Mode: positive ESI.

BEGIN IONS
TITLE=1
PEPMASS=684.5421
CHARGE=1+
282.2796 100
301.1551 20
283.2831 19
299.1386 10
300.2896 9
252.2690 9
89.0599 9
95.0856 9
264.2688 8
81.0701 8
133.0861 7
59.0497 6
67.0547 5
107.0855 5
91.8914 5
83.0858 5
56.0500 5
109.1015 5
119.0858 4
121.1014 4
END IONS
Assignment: Fragments with one fitting formula: 107.0855 C8H11+, 95.0856 C7H11+, 89.0599 C4H9O2+, 83.0858 C6H11+, 81.0701 C6H9+, 67.0547 C5H7+, 59.0497 C3H7O+. Observed at 4.7 min.

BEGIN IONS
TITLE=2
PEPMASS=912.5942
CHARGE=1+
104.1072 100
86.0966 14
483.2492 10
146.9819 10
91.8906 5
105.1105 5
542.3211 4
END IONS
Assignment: Fragments with one fitting formula: 104.1072 C5H14NO+, 86.0966 C5H12N+. Commonly read as 104.1072 (choline), though other structures fit. Observed at 4.9 min.

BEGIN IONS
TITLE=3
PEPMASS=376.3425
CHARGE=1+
81.0702 100 C6H9+
109.1015 59 C8H13+
95.0858 53 C7H11+
97.1014 51 C7H13+
93.0701 51 C7H9+
91.0544 46 C7H7+
69.0703 44 C5H9+
173.1179 44 C9H17O3+
119.0859 43 C9H11+
121.1013 43
313.2737 41 C19H37O3+ (loss of C2H9NO)
67.0547 41 C5H7+
263.2369 40 C18H31O+ (loss of C3H15NO3)
147.1169 38 C11H15+
131.0858 37 C10H11+
133.1012 36
117.0701 36 C9H9+
105.0701 35 C8H9+
79.0546 35 C6H7+
107.0856 34 C8H11+
83.0858 32 C6H11+
281.2483 31 C18H33O2+ (loss of C3H13NO2)
END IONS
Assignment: Best ion formula, uncertain: C21H46NO4+. Estimated probability 0.53. Observed at 5.0 min.

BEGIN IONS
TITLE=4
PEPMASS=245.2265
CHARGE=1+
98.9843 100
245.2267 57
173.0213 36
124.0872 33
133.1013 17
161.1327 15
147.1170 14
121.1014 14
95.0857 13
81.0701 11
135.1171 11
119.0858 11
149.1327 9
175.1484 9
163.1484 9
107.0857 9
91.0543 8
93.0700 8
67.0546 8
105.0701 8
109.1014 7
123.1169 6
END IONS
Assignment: Composition C18H29+; not identified further. Some main peaks are unassigned, so the spectrum may be mixed. Observed at 5.0 min.

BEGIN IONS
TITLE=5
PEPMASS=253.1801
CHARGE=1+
210.2220 100
221.1540 89 C14H21O2+ (loss of CH4O)
179.1432 68 C12H19O+ (loss of C3H6O2)
95.0493 53 C6H7O+ (loss of C9H18O2)
161.1327 39 C12H17+ (loss of C3H8O3)
93.0700 39 C7H9+ (loss of C8H16O3)
95.0857 39 C7H11+ (loss of C8H14O3)
81.0702 37 C6H9+ (loss of C9H16O3)
105.0701 37 C8H9+ (loss of C7H16O3)
107.0493 36 C7H7O+ (loss of C8H18O2)
154.1592 32
119.0858 32 C9H11+ (loss of C6H14O3)
185.1327 30 C14H17+ (loss of CH8O3)
97.0650 27 C6H9O+ (loss of C9H16O2)
107.0857 27 C8H11+ (loss of C7H14O3)
133.0651 27 C9H9O+ (loss of C6H16O2)
203.1434 23 C14H19O+ (loss of CH6O2)
91.0544 22 C7H7+ (loss of C8H18O3)
222.1571 22
109.1013 21 C8H13+ (loss of C7H12O3)
69.0703 19 C5H9+ (loss of C10H16O3)
83.0858 19 C6H11+ (loss of C9H14O3)
END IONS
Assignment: C15H25O3+; most likely C15H24O3 as [M+H]+. No structure assigned. Estimated probability 0.74. Observed at 5.0 min.

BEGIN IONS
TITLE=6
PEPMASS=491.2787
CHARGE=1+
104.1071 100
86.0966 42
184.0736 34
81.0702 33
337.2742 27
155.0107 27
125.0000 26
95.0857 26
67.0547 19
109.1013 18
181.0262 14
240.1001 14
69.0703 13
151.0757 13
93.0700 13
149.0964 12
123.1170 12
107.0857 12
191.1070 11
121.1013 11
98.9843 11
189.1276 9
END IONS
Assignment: Fragments with one fitting formula: 151.0757 C9H11O2+, 149.0964 C10H13O+, 123.1170 C9H15+, 109.1013 C8H13+, 107.0857 C8H11+, 104.1071 C5H14NO+, 95.0857 C7H11+, 93.0700 C7H9+, 86.0966 C5H12N+, 81.0702 C6H9+, 69.0703 C5H9+, 67.0547 C5H7+. Commonly read as 104.1071 (choline), though other structures fit. Observed at 5.1 min.

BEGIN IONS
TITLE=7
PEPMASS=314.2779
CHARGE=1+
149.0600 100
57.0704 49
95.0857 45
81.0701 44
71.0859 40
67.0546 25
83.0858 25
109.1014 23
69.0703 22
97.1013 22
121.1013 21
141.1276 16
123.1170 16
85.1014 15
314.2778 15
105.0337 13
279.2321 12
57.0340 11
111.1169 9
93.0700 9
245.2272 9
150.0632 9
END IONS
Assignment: Best ion formula, uncertain: C19H37O3+. The selected precursor is its M+1 isotope peak. Estimated probability 0.83. Observed at 5.2 min.

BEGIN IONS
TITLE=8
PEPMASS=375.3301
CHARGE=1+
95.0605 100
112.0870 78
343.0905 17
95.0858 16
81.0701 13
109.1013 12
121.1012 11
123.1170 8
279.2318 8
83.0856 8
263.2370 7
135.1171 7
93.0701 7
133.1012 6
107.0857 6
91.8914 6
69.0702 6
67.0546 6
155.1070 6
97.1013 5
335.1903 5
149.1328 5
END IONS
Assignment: Best ion formula, uncertain: C21H44NO4+. The selected precursor is its M+1 isotope peak. Observed at 5.2 min.

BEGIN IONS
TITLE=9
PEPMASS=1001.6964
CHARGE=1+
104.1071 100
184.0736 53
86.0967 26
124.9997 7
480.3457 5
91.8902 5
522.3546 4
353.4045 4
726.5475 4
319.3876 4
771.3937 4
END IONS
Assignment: Fragments with one fitting formula: 104.1071 C5H14NO+, 86.0967 C5H12N+. Commonly read as 104.1071 (choline), though other structures fit. Observed at 5.3 min.

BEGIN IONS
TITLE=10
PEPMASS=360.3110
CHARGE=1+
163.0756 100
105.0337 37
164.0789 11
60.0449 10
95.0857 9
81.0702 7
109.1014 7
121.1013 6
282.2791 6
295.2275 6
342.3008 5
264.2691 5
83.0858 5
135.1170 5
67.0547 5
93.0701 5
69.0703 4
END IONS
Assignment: Best ion formula, uncertain: C20H42NO4+. This scan alone may not settle the call. Observed at 5.3 min.

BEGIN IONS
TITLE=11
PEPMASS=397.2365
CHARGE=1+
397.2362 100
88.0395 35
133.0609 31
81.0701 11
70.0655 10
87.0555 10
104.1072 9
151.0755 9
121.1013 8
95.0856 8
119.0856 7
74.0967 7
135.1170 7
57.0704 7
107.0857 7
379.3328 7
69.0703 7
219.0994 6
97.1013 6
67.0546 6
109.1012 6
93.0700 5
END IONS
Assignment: Fragments with one fitting formula: 119.0856 C9H11+, 109.1012 C8H13+, 107.0857 C8H11+, 104.1072 C5H14NO+, 97.1013 C7H13+, 95.0856 C7H11+, 93.0700 C7H9+, 88.0395 C3H6NO2+, 87.0555 C3H7N2O+, 81.0701 C6H9+, 74.0967 C4H12N+, 70.0655 C4H8N+, 69.0703 C5H9+, 67.0546 C5H7+, 57.0704 C4H9+. Commonly read as 104.1072 (choline), 70.0655 (proline immonium), though other structures fit. Observed at 5.7 min.

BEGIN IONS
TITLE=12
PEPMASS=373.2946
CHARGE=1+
83.0858 100 C6H11+
97.1013 97 C7H13+
149.0963 90 C10H13O+
81.0701 80 C6H9+
95.0856 76 C7H11+
263.2373 75 C18H31O+ (loss of C3H10O4)
69.0703 68 C5H9+
245.2266 59 C18H29+ (loss of C3H12O5)
109.1013 57 C8H13+
121.1013 49
135.1170 45
111.1169 42 C8H15+
67.0547 42 C5H7+
149.1327 42 C11H17+
281.2480 38 C18H33O2+ (loss of C3H8O3)
93.0700 35 C7H9+
55.0548 32 C4H7+
62.0606 32
133.1014 32
147.1170 31 C11H15+
57.0704 30 C4H9+
123.1169 30 C9H15+
END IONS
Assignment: A weak lead: MG 18:1;O, C21H40O5, [M+H]+. Estimated probability 0.54. Observed at 5.7 min.

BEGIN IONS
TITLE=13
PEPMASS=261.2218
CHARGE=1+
261.2218 100 precursor
243.2112 76 C18H27+ (loss of H2O)
95.0858 47 C7H11+ (loss of C11H18O)
93.0700 39 C7H9+ (loss of C11H20O)
121.1014 37
81.0702 34 C6H9+ (loss of C12H20O)
107.0858 33 C8H11+ (loss of C10H18O)
147.1171 27 C11H15+ (loss of C7H14O)
135.1171 26
109.1014 26 C8H13+ (loss of C10H16O)
67.0547 25 C5H7+ (loss of C13H22O)
131.0857 24 C10H11+ (loss of C8H18O)
149.1329 23 C11H17+ (loss of C7H12O)
79.0545 21 C6H7+ (loss of C12H22O)
133.1013 21
163.1485 21 C12H19+ (loss of C6H10O)
119.0859 18 C9H11+ (loss of C9H18O)
187.1484 17 C14H19+ (loss of C4H10O)
145.1014 17 C11H13+ (loss of C7H16O)
161.1327 16 C12H17+ (loss of C6H12O)
173.1327 16 C13H17+ (loss of C5H12O)
159.1171 15 C12H15+ (loss of C6H14O)
END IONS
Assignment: A weak lead: FA 18:3, C18H30O2, [M+H-H2O]+. Estimated probability 0.53. Observed at 6.0 min.

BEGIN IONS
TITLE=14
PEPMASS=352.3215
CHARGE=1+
264.2690 100 C18H34N+ (loss of C4H8O2)
265.2723 18
252.2688 11 C17H34N+ (loss of C5H8O2)
282.2795 6 C18H36NO+ (loss of C4H6O)
82.0654 5 C5H8N+
72.0811 5 C4H10N+
END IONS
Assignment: A weak lead: Cer 22:1;O2, C22H43NO3, [M+H-H2O]+. Estimated probability 0.68. Observed at 6.1 min.

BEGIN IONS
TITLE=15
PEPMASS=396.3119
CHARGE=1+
81.0701 100 C6H9+
89.0599 75
95.0856 68 C7H11+
114.0915 59 C6H12NO+
67.0547 50 C5H7+
109.1014 47 C8H13+
195.1232 47
93.0701 43 C7H9+
133.1014 43
69.0703 43 C5H9+
121.1014 42
196.1264 42
131.1182 40
79.0546 35 C6H7+
119.0857 35 C9H11+
105.0702 33 C8H9+
91.0544 31 C7H7+
131.0859 29 C10H11+
145.1015 28 C11H13+
135.1168 27
123.1171 26 C9H15+
107.0857 26 C8H11+
END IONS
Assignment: Best ion formula, uncertain: C23H42NO4+. Estimated probability 0.84. Observed at 6.1 min.

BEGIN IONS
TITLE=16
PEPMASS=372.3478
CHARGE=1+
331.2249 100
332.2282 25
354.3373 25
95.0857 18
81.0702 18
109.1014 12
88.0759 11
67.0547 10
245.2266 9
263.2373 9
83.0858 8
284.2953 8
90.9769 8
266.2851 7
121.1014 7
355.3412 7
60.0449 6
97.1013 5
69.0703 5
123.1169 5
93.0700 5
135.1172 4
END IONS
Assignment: Best ion formula, uncertain: C22H46NO3+. Some main peaks are unassigned, so the spectrum may be mixed. Observed at 6.3 min.

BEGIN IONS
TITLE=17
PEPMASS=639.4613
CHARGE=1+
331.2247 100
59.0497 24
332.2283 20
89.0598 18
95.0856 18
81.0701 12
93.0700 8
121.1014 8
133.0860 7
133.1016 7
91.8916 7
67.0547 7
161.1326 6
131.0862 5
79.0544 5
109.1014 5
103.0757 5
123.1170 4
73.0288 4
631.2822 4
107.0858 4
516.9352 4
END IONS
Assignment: Fragments with one fitting formula: 161.1326 C12H17+, 131.0862 C10H11+, 95.0856 C7H11+, 93.0700 C7H9+, 89.0598 C4H9O2+, 81.0701 C6H9+, 67.0547 C5H7+, 59.0497 C3H7O+. Commonly read as 89.0598 (polyethylene glycol unit), though other structures fit. Observed at 6.3 min.

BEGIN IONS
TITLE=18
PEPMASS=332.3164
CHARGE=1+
149.0600 100
265.2530 85 C18H33O+ (loss of CH9NO2)
297.2793 82 C19H37O2+ (loss of H2O + NH3)
247.2424 78 C18H31+ (loss of CH11NO3)
135.1170 43
121.1014 34
95.0857 34 C7H11+
149.1327 33 C11H17+ (loss of C8H25NO3)
83.0858 33 C6H11+
81.0701 31 C6H9+
97.1014 31 C7H13+
69.0703 29 C5H9+
109.1014 22 C8H13+
57.0704 21 C4H9+
298.2825 20
71.0859 20 C5H11+
111.1170 18 C8H15+
107.0857 17 C8H11+
163.1484 17 C12H19+ (loss of C7H23NO3)
266.2564 17
248.2457 15
123.1170 13 C9H15+
END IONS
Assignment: Composition C19H42NO3+; not identified further. Class: Fatty Acyls. Estimated probability 0.98. Observed at 6.6 min.

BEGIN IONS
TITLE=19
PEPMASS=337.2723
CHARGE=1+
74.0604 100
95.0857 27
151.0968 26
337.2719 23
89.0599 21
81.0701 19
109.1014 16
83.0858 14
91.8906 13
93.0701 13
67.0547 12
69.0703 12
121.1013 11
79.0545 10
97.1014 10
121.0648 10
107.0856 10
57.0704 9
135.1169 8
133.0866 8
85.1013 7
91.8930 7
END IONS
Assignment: Fragments with one fitting formula: 121.0648 C8H9O+, 109.1014 C8H13+, 107.0856 C8H11+, 97.1014 C7H13+, 95.0857 C7H11+, 93.0701 C7H9+, 89.0599 C4H9O2+, 85.1013 C6H13+, 83.0858 C6H11+, 81.0701 C6H9+, 79.0545 C6H7+, 74.0604 C3H8NO+, 69.0703 C5H9+, 67.0547 C5H7+, 57.0704 C4H9+. Commonly read as 89.0599 (polyethylene glycol unit), though other structures fit. Observed at 6.6 min.

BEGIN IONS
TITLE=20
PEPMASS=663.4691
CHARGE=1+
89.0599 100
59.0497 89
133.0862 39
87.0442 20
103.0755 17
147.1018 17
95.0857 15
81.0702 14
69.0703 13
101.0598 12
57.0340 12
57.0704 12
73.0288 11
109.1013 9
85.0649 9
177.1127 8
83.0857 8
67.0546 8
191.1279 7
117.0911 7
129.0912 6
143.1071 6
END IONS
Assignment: Ranked ion formulas (unconfirmed): C35H67O11+ (score 0.80, explains 100%). If right, neutral C35H66O11, [M+H]+. Assuming C35H67O11+: main product ions: 191.1279 C9H19O4+, 177.1127 C8H17O4+, 147.1018 C7H15O3+, 143.1071 C8H15O2+, 129.0912 C7H13O2+, 117.0911 C6H13O2+, 109.1013 C8H13+, 103.0755 C5H11O2+, 101.0598 C5H9O2+, 95.0857 C7H11+, 89.0599 C4H9O2+, 87.0442 C4H7O2+, 85.0649 C5H9O+, 83.0857 C6H11+, 81.0702 C6H9+, 73.0288 C3H5O2+, 69.0703 C5H9+, 67.0546 C5H7+, 59.0497 C3H7O+, 57.0704 C4H9+, 57.0340 C3H5O+. Observed at 6.7 min.

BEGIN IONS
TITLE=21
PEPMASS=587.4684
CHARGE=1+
95.0856 100 C7H11+
81.0702 91 C6H9+
121.1014 70
67.0547 55 C5H7+
109.1013 55 C8H13+
107.0858 51 C8H11+
147.1173 49 C11H15+
93.0700 44 C7H9+
133.1014 44
135.1171 39
119.0858 36 C9H11+
97.1014 33 C7H13+
69.0703 33 C5H9+
131.0858 31 C10H11+
79.0545 31 C6H7+
91.8911 30
145.1015 28 C11H13+
83.0858 26 C6H11+
149.1328 24 C11H17+
71.0860 23 C5H11+
149.0962 23 C10H13O+
159.1171 22 C12H15+
END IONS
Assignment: Best ion formula, uncertain: C37H63O5+. Observed at 6.8 min.

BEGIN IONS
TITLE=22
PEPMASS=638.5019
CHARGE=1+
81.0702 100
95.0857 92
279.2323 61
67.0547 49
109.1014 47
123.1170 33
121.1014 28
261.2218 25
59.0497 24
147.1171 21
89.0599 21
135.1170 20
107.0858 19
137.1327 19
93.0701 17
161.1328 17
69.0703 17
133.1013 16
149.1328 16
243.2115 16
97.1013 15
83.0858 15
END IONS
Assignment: Fragments with one fitting formula: 161.1328 C12H17+, 149.1328 C11H17+, 147.1171 C11H15+, 137.1327 C10H17+, 123.1170 C9H15+, 109.1014 C8H13+, 107.0858 C8H11+, 97.1013 C7H13+, 95.0857 C7H11+, 93.0701 C7H9+, 89.0599 C4H9O2+, 83.0858 C6H11+, 81.0702 C6H9+, 69.0703 C5H9+, 67.0547 C5H7+, 59.0497 C3H7O+. Commonly read as 89.0599 (polyethylene glycol unit), though other structures fit. Observed at 6.9 min.

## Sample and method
Sample origin: Mus musculus
Instrument: Q Exactive
Preparation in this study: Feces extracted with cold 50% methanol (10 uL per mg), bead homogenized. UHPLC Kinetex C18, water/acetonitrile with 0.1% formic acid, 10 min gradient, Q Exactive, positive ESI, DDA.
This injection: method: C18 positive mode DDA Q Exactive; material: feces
Project: Maternal Infant Mouse Antibiotics
